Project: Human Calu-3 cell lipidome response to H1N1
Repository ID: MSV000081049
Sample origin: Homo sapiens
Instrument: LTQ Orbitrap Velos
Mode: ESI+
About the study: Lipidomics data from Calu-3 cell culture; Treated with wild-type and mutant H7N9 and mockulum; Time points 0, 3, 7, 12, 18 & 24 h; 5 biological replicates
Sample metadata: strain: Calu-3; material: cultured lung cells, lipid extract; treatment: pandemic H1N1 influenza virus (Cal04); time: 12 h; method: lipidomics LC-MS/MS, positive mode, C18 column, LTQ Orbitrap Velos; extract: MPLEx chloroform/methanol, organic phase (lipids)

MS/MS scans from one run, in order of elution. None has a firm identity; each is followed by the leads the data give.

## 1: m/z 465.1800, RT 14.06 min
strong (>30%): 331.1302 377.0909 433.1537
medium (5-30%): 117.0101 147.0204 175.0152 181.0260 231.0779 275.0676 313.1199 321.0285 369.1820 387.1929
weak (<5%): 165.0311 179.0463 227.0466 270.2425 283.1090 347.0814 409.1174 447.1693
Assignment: Losses from the precursor: CH4O to 433.1537. Candidate ion formulas, none certain: C20H35O8P2+ 0.60. If right, neutral C20H34O8P2, [M+H]+. If C20H35O8P2+: fragment formulas: 433.1537 C19H31O7P2+, 377.0909 C15H23O7P2+, 369.1820 C19H30O5P+, 321.0285 C11H15O7P2+, 313.1199 C15H22O5P+, 231.0779 C10H16O4P+, 181.0260 C5H10O5P+, 175.0152 C6H8O4P+, 147.0204 C5H8O3P+.

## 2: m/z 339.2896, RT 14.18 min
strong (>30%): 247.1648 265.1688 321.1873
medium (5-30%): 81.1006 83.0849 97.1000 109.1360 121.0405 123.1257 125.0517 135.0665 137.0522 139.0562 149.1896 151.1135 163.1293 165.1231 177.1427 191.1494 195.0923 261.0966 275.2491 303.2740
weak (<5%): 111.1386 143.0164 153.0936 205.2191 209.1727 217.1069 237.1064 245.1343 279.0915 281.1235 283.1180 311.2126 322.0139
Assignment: Ion formula C21H39O3+; adduct and structure open. This scan alone may not settle the call. Some main peaks are unassigned, so the spectrum may be mixed.

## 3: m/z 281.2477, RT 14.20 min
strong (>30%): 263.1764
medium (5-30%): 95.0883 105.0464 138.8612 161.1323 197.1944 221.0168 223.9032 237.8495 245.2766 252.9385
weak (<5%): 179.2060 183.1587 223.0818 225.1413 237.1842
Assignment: Ion formula C18H33O2+; adduct and structure open. This scan alone may not settle the call.

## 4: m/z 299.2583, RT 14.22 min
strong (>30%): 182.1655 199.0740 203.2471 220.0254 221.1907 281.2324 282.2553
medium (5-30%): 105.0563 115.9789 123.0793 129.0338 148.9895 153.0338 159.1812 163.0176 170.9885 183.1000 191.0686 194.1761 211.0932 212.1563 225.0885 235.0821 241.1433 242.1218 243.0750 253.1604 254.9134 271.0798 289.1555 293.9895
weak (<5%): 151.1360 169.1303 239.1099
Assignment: Tentative composition C18H35O3+. Some main peaks are unassigned, so the spectrum may be mixed.

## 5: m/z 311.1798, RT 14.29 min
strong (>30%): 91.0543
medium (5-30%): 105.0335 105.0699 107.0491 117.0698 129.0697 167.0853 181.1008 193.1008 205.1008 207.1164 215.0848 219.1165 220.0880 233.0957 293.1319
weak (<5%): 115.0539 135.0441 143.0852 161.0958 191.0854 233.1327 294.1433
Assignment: Tentative composition C24H23+. (p = 0.50).
Annotated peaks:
91.0543 = C7H7+
105.0699 = C8H9+
117.0698 = C9H9+ (loss of C15H14)
129.0697 = C10H9+ (loss of C14H14)
167.0853 = C13H11+ (loss of C11H12)
181.1008 = C14H13+ (loss of C10H10)
193.1008 = C15H13+ (loss of C9H10)
205.1008 = C16H13+ (loss of C8H10)
207.1164 = C16H15+ (loss of C8H8)
215.0848 = C17H11+ (loss of C7H12)
219.1165 = C17H15+ (loss of C7H8)
233.1327 = C18H17+ (loss of C6H6)

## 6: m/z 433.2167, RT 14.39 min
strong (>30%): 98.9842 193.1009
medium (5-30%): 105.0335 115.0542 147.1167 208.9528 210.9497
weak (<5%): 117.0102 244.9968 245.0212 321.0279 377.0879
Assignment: Small ions: 147.1167 C11H15+, 115.0542 C9H7+.

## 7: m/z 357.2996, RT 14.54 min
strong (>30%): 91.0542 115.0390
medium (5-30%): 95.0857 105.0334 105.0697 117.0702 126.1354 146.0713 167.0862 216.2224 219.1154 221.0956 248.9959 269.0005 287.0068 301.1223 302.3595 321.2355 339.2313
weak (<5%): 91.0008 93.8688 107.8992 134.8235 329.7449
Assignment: C21H41O4+; most likely C21H40O4 as [M+H]+. No structure assigned. Likely class: Fatty Acyls. This scan alone may not settle the call. (p = 0.89).
Annotated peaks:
91.0542 = C7H7+
95.0857 = C7H11+
105.0334 = C7H5O+
105.0697 = C8H9+
115.0390 = C5H7O3+
117.0702 = C9H9+

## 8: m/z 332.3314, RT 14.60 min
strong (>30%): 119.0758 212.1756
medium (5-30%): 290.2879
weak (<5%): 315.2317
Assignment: Tentative composition C23H42N+.
